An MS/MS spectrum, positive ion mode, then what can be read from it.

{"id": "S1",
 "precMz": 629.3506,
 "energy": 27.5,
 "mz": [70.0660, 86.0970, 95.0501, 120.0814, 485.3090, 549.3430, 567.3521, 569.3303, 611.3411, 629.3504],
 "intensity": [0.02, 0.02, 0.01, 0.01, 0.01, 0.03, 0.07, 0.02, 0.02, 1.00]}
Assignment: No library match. No confident formula. Neutral losses: H2O to 611.3411, C2H4O2 to 569.3303. Small ions: 120.0814 C8H10N+, 86.0970 C5H12N+. Possible markers: 120.0814 (phenylalanine immonium), 86.0970 (leucine or isoleucine immonium).
